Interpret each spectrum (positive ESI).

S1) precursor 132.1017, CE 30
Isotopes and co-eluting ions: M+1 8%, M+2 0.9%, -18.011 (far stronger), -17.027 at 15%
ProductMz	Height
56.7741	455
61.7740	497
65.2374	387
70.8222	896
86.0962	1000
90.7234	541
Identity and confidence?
The ion is C6H14NO2+. This scan alone may not settle the call. Much of the strong signal is not assigned to this ion. tR 6.7 min.

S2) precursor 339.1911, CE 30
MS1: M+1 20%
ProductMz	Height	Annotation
70.0658	18
87.0442	151	C4H7O2+
103.0386	18
116.0707	29
126.0549	61	C6H8NO2+
145.0284	25
177.0544	74	C10H9O3+ (loss of C7H18N2O2)
194.1174	668	C11H16NO2+ (loss of C6H11NO3)
195.1205	17
219.0271	15
222.1124	1000	C12H16NO3+ (loss of C5H11NO2)
222.1442	15
223.1150	35
339.1913	356	C17H27N2O5+ precursor
What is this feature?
Ion formula probably C17H27N2O5+. This spectrum alone may not be enough to confirm it. tR 6.7 min.

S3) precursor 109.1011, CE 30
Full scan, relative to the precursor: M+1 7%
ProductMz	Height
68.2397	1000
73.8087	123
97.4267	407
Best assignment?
Ion formula probably C8H13+. This scan alone may not settle the call. Much of the strong signal is not assigned to this ion. tR 6.7 min.

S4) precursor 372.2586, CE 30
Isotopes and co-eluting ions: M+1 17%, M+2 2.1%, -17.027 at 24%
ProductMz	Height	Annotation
59.0496	226	C3H7O+
87.0440	115	C4H7O2+
89.0596	1000	C4H9O2+
91.0572	73
101.0594	74	C5H9O2+
103.0754	74	C5H11O2+
117.0543	294	C5H9O3+
133.0856	702
147.0647	107	C6H11O4+
177.1121	137	C8H17O4+ (loss of C8H21NO4)
239.1484	112	C10H23O6+ (loss of C6H15NO2)
297.1915	202	C13H29O7+ (loss of C3H9NO)
355.1949	108
355.2327	581	C16H35O8+ (loss of NH3)
What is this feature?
C16H38NO8+; most likely C16H34O8 as [M+NH4]+. No structure assigned. This scan alone may not settle the call. tR 6.7 min.
Candidates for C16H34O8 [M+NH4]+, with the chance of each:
  COCCOCCOCCOCCOCCOCCOCCOC (0.07)
  CC(O)COC(C)COCCOCCOCCOCCOCCO (in silico) (0.05)
  OCCCOCCOCCOCCOCCOCCOCCCO (0.03)
  something else (0.85)

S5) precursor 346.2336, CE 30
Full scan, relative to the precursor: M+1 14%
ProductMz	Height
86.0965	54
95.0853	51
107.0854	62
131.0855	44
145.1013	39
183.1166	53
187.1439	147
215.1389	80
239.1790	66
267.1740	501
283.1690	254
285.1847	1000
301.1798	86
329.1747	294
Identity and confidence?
The ion is C16H32N3O5+. This scan alone may not settle the call. Much of the strong signal is not assigned to this ion. tR 6.7 min.

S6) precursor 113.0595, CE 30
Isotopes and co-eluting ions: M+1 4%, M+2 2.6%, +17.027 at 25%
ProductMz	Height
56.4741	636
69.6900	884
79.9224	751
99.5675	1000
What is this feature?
Ion formula probably C6H9O2+. This scan alone may not settle the call. Much of the strong signal is not assigned to this ion. tR 6.7 min.

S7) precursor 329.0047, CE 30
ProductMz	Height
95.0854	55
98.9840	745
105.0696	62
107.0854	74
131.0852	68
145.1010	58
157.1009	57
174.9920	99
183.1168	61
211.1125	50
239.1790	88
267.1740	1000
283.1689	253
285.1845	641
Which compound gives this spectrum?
Ion formula probably C9H19Cl3O4P+. What was isolated is the M+2 isotope of that ion. The spectrum may be mixed. tR 6.7 min.

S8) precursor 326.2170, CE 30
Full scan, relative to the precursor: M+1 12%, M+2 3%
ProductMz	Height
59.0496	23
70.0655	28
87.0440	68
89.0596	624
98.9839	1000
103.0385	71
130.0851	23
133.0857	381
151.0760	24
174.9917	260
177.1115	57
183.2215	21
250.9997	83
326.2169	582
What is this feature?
Ion formula probably C14H32NO7+. tR 6.7 min.

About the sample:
Instrument: Thermo Scientific Q Exactive Plus
